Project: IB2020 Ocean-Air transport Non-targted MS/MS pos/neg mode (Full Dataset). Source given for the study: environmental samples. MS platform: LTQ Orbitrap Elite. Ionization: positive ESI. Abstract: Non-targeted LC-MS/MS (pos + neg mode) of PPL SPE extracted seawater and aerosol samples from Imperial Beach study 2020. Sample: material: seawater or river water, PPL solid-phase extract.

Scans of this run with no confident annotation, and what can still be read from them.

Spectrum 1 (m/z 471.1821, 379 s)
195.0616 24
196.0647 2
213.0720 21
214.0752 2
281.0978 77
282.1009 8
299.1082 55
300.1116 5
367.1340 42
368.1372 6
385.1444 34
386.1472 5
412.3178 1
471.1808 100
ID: Likely CC(O)CC(=O)OC(C)CC(=O)OC(C)CC(=O)OC(C)CC(=O)OC(C)CC(=O)O (C20H32O11, [M+Na]+). Class: Carboxylic acids and derivatives.
Peak formulas, by exact mass: 195.0616: C8H12NaO4+ | 213.0720: C8H14NaO5+ | 281.0978: C12H18NaO6+ | 299.1082: C12H20NaO7+ | 367.1340: C16H24NaO8+ | 385.1444: C16H26NaO9+ | 471.1808: C20H32NaO11+ (precursor)
Chance of each structure for C20H32O11 [M+Na]+: CC(O)CC(=O)OC(C)CC(=O)OC(C)CC(=O)OC(C)CC(=O)OC(C)CC(=O)O 78% | not listed 22%

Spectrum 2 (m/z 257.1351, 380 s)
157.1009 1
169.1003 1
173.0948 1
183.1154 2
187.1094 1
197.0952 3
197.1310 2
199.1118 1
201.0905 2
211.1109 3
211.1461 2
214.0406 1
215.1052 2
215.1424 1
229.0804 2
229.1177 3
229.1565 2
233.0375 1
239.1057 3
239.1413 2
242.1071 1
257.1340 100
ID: Best ion formula, uncertain: C11H22NaO5+. This ion alone may not settle the call.

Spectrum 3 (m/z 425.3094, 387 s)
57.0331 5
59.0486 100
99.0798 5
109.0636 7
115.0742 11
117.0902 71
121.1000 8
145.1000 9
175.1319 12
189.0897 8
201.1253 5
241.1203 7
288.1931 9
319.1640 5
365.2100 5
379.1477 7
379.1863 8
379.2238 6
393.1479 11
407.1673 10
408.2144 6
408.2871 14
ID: Likely PPG (7), CC(O)COC(C)COC(C)COC(C)COC(C)COC(C)COC(C)CO (C21H44O8, [M+H]+). Class: Organooxygen compounds.
Peak formulas, by exact mass: 57.0331: C3H5O+ | 59.0486: C3H7O+ | 99.0798: C6H11O+ | 109.0636: C7H9O+ | 115.0742: C6H11O2+ | 117.0902: C6H13O2+ | 121.1000: C9H13+ | 145.1000: C11H13+ | 175.1319: C9H19O3+ | 189.0897: C12H13O2+ | 201.1253: C14H17O+
Chance of each structure for C21H44O8 [M+H]+: PPG (7), CC(O)COC(C)COC(C)COC(C)COC(C)COC(C)COC(C)CO 79% | CC(O)COCC(C)OCC(C)OCC(C)OCC(C)OCC(C)OCC(C)O 14% | not listed 7%

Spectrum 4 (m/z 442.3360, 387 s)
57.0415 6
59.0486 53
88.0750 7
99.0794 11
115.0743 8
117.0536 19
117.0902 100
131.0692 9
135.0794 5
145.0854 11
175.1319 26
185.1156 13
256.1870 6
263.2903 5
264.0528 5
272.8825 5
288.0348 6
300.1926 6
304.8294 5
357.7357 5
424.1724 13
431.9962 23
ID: Likely PPG (7), CC(O)COC(C)COC(C)COC(C)COC(C)COC(C)COC(C)CO (C21H44O8, [M+NH4]+). Class: Organooxygen compounds.
Peak formulas, by exact mass: 59.0486: C3H7O+ | 99.0794: C6H11O+ | 115.0743: C6H11O2+ | 117.0536: C5H9O3+ | 117.0902: C6H13O2+ | 131.0692: C6H11O3+ | 135.0794: C9H11O+ | 145.0854: C7H13O3+ | 175.1319: C9H19O3+ | 185.1156: C10H17O3+
Chance of each structure for C21H44O8 [M+NH4]+: PPG (7), CC(O)COC(C)COC(C)COC(C)COC(C)COC(C)COC(C)CO 86% | not listed 14%

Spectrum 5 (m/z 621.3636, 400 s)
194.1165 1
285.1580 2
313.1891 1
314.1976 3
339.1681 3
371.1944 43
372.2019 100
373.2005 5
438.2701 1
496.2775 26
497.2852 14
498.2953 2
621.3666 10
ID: Likely formula C35H48N4O6 ([M+H]+, ion C35H49N4O6+). Class: Tetrapyrroles and derivatives.
Peak formulas, by exact mass: 371.1944: C21H27N2O4+ | 372.2019: C21H28N2O4+• | 496.2775: C28H38N3O5+ | 621.3666: C35H49N4O6+ (precursor)
Chance of each structure for C35H48N4O6 [M+H]+: CCC1=C(C)C(Cc2[nH]c(C=C3N=C(CC4NC(=O)C(C)C4CC)C(C)=C3CCC(=O)OC)c(CCC(=O)OC)c2C)NC1=O (in silico) 18% | not listed 82%

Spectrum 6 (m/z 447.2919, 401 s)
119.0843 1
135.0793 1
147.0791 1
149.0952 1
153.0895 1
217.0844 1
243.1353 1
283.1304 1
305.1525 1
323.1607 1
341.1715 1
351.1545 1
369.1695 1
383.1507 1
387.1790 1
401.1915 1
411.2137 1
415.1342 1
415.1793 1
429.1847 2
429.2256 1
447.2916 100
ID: Ion formula C21H44NaO8+; adduct and structure open. This ion alone may not settle the call.

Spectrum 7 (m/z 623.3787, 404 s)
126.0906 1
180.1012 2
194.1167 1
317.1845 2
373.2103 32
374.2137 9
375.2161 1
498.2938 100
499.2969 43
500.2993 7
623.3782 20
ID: Best ion formula, uncertain: C35H51N4O6+.
Peak formulas, by exact mass: 373.2103: C21H29N2O4+ | 498.2938: C28H40N3O5+ | 623.3782: C35H51N4O6+ (precursor)

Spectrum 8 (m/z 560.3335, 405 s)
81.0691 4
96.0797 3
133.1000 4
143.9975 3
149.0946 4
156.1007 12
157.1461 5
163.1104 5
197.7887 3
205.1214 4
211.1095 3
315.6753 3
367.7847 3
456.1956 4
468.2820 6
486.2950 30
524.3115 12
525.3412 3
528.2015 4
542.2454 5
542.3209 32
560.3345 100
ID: Mass differences fit H2O to 542.3209, 2 H2O to 524.3115. Low-mass fragments fit 163.1104 C11H15O+, 156.1007 C8H14NO2+, 133.1000 C10H13+, 96.0797 C6H10N+, 81.0691 C6H9+. No confident formula. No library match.

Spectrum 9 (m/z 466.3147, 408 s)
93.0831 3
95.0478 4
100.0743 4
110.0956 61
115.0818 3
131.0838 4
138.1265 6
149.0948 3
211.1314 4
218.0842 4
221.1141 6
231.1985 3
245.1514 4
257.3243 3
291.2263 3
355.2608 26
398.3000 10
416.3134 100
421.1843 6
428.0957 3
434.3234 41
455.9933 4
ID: Best ion formula, uncertain: C26H44NO6+.

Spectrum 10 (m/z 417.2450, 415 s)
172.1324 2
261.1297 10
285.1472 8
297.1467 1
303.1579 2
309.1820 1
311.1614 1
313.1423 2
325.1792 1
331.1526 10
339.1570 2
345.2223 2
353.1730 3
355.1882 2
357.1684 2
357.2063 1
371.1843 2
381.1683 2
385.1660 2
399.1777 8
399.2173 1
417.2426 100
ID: Likely formula C19H38O8 ([M+Na]+, ion C19H38NaO8+).

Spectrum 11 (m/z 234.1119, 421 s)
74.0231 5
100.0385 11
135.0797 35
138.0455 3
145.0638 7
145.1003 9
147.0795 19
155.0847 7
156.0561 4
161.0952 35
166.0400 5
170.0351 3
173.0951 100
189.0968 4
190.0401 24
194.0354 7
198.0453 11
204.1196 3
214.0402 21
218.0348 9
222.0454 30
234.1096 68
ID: Likely formula C13H15NO3 ([M+H]+, ion C13H16NO3+). Class: Phenol ethers.
Peak formulas, by exact mass: 74.0231: C2H4NO2+ | 100.0385: C4H6NO2+ | 135.0797: C9H11O+ | 145.0638: C10H9O+ | 145.1003: C11H13+ | 147.0795: C10H11O+ | 155.0847: C12H11+ | 161.0952: C11H13O+ | 173.0951: C12H13O+ | 234.1096: C13H16NO3+ (precursor)

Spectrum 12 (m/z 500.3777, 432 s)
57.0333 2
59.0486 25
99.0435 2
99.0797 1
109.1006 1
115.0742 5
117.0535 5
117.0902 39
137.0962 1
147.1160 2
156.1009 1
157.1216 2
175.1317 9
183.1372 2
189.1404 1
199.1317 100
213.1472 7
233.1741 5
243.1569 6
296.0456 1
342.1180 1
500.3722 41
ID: Likely PPG (8), CC(O)COC(C)COC(C)COC(C)COC(C)COC(C)COC(C)COC(C)CO (C24H50O9, [M+NH4]+). Class: Organooxygen compounds.
Peak formulas, by exact mass: 59.0486: C3H7O+ | 115.0742: C6H11O2+ | 117.0535: C5H9O3+ | 117.0902: C6H13O2+ | 175.1317: C9H19O3+ | 199.1317: C11H19O3+ | 213.1472: C12H21O3+ | 233.1741: C12H25O4+ | 243.1569: C13H23O4+ | 500.3722: C24H54NO9+ (precursor)
Chance of each structure for C24H50O9 [M+NH4]+: PPG (8), CC(O)COC(C)COC(C)COC(C)COC(C)COC(C)COC(C)COC(C)CO 78% | CC(O)COC(C)COC(C)COC(C)COCC(C)OCC(C)OCC(C)OCC(C)O 4% | not listed 18%

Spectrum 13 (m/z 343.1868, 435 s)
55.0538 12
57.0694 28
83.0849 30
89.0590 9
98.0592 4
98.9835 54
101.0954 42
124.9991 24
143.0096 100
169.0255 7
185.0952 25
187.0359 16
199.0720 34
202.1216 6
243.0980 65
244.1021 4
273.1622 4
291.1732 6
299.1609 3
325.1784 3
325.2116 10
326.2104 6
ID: [M+H]+ of C14H31O7P; a weak lead is bis(2-butoxyethyl) 2-hydroxyethyl phosphate, CCCCOCCOP(=O)(OCCO)OCCOCCCC or something close to it. Class: Organic phosphoric acids and derivatives.
Peak formulas, by exact mass: 55.0538: C4H7+ | 57.0694: C4H9+ | 83.0849: C6H11+ | 89.0590: C4H9O2+ | 98.9835: H4O4P+ | 101.0954: C6H13O+ | 124.9991: C2H6O4P+ | 143.0096: C2H8O5P+ | 169.0255: C4H10O5P+ | 185.0952: C13H13O+ | 187.0359: C4H12O6P+ | 199.0720: C6H16O5P+ | 243.0980: C8H20O6P+
Chance of each structure for C14H31O7P [M+H]+: bis(2-butoxyethyl) 2-hydroxyethyl phosphate, CCCCOCCOP(=O)(OCCO)OCCOCCCC 39% | CCCCOCCOCCOP(=O)(O)OCCOCCCC (in silico) 4% | not listed 57%

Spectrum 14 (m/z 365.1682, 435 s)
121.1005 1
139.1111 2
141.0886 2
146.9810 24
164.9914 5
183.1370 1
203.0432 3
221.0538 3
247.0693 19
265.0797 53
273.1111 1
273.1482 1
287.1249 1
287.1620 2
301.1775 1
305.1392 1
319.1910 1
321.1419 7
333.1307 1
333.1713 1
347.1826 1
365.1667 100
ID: Likely bis(2-butoxyethyl) 2-hydroxyethyl phosphate, CCCCOCCOP(=O)(OCCO)OCCOCCCC (C14H31O7P, [M+Na]+). Class: Organic phosphoric acids and derivatives.
Peak formulas, by exact mass: 146.9810: C2H5NaO4P+ | 164.9914: C2H7NaO5P+ | 203.0432: C6H13NaO4P+ | 221.0538: C6H15NaO5P+ | 247.0693: C8H17NaO5P+ | 265.0797: C8H19NaO6P+ | 321.1419: C12H27NaO6P+ | 365.1667: C14H31NaO7P+ (precursor)
Chance of each structure for C14H31O7P [M+Na]+: bis(2-butoxyethyl) 2-hydroxyethyl phosphate, CCCCOCCOP(=O)(OCCO)OCCOCCCC 73% | not listed 27%

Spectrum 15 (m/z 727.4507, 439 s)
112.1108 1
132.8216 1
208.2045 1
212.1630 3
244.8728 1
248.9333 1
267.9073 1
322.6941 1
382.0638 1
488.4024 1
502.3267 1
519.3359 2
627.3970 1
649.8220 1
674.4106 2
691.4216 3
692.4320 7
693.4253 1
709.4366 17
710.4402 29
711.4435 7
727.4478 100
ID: Best ion formula, uncertain: C41H63N2O9+. This scan alone may not settle the call.

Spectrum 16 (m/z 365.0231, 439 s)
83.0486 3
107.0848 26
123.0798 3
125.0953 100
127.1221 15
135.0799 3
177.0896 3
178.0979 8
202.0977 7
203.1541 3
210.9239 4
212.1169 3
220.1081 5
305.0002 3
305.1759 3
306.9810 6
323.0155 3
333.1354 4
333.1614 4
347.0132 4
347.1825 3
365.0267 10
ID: Low-mass fragments fit 127.1221 C7H15N2+, 125.0953 C8H13O+, 107.0848 C8H11+. Ranked ion formulas (unconfirmed): C14H14BrN4O3+ (64% of fragment height). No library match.

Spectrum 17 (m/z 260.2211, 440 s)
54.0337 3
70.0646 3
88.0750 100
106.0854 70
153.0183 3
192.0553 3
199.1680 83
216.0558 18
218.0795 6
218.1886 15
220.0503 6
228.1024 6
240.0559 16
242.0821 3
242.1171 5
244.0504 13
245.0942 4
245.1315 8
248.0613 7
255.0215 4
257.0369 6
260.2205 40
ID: Likely N,N-bis(2-hydroxyethyl)decanamide, CCCCCCCCCC(=O)N(CCO)CCO (C14H29NO3, [M+H]+). Class: Fatty Acyls. This scan alone may not settle the call.
Peak formulas, by exact mass: 88.0750: C4H10NO+ | 106.0854: C4H12NO2+ (piece *N(CCO)CCO) | 199.1680: C12H23O2+ | 260.2205: C14H30NO3+ (precursor)
Chance of each structure for C14H29NO3 [M+H]+: N,N-bis(2-hydroxyethyl)decanamide, CCCCCCCCCC(=O)N(CCO)CCO 73% | not listed 27%

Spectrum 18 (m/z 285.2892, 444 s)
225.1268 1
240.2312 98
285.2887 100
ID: [M+H]+ of C17H36N2O; a weak lead is N-[3-(Dimethylamino)propyl]dodecanamide, CCCCCCCCCCCC(=O)NCCCN(C)C or something close to it.
Peak formulas, by exact mass: 240.2312: C15H30NO+ | 285.2887: C17H37N2O+ (precursor)
Chance of each structure for C17H36N2O [M+H]+: N-[3-(Dimethylamino)propyl]dodecanamide, CCCCCCCCCCCC(=O)NCCCN(C)C 60% | N-[2-(dimethylamino)ethyl]tridecanamide, CCCCCCCCCCCCC(=O)NCCN(C)C 10% | not listed 30%

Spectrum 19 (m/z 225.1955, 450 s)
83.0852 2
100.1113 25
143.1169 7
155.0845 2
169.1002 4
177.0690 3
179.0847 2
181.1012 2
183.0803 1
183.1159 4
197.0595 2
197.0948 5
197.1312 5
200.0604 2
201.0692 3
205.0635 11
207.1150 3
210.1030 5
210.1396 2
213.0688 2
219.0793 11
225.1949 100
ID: Ion formula C13H25N2O+; adduct and structure open. This scan alone may not settle the call.

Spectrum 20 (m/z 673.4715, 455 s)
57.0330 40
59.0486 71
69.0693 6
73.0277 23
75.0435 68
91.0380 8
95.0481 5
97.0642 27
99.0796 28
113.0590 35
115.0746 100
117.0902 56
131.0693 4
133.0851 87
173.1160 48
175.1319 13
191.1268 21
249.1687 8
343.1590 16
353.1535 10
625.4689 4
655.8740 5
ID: Likely formula C33H68O13 ([M+H]+, ion C33H69O13+).
Peak formulas, by exact mass: 57.0330: C3H5O+ | 59.0486: C3H7O+ | 69.0693: C5H9+ | 73.0277: C3H5O2+ | 75.0435: C3H7O2+ | 91.0380: C3H7O3+ | 95.0481: C6H7O+ | 97.0642: C6H9O+ | 99.0796: C6H11O+ | 113.0590: C6H9O2+ | 115.0746: C6H11O2+ | 117.0902: C6H13O2+ | 133.0851: C6H13O3+ | 173.1160: C9H17O3+ | 175.1319: C9H19O3+ | 191.1268: C9H19O4+ | 249.1687: C12H25O5+
Chance of each structure for C33H68O13 [M+H]+: CC(COCC(C)OC(C)COCC(C)OC(C)CO)OCC(O)COCC(C)OCC(C)OC(C)COCC(C)OC(C)CO 18% | CC(O)COC(C)COC(C)COC(C)COC(C)COC(C)COC(C)COC(C)COC(C)COC(C)COCC(O)CO (in silico) 4% | CC(CO)OCC(C)OCC(C)OCC(C)OCC(C)OCC(C)OCC(C)OCC(C)OCC(C)OCC(C)OCC(O)CO (in silico) 4% | not listed 74%

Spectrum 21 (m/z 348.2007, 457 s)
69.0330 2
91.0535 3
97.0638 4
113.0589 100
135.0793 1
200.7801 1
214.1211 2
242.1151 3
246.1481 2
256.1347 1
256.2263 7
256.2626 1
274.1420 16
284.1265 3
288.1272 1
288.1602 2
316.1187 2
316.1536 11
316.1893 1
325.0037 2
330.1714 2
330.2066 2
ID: Best ion formula, uncertain: C16H30NO7+.
Peak formulas, by exact mass: 113.0589: C6H9O2+
Chance of each structure for C16H26O7 [M+NH4]+: Tetraethylene glycol dimethacrylate, C=C(C)C(=O)OCCOCCOCCOCCOC(=O)C(=C)C 44% | not listed 56%

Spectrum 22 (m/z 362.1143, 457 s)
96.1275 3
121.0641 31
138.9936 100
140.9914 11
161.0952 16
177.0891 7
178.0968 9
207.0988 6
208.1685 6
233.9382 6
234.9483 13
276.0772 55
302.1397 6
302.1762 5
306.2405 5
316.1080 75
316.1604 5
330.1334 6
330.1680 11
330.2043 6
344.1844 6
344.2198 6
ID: Likely bezafibrate, CC(C)(Oc1ccc(CCNC(=O)c2ccc(Cl)cc2)cc1)C(=O)O (C19H20ClNO4, [M+H]+). Class: Benzene and substituted derivatives.
Peak formulas, by exact mass: 121.0641: C8H9O+ | 138.9936: C7H4ClO+ (piece *C(=O)c1ccc(Cl)cc1) | 161.0952: C11H13O+ | 177.0891: C11H13O2+ | 276.0772: C15H15ClNO2+ (piece *Oc1ccc(CCNC(=O)c2ccc(Cl)cc2)cc1) | 316.1080: C18H19ClNO2+
Chance of each structure for C19H20ClNO4 [M+H]+: bezafibrate, CC(C)(Oc1ccc(CCNC(=O)c2ccc(Cl)cc2)cc1)C(=O)O 85% | not listed 15%
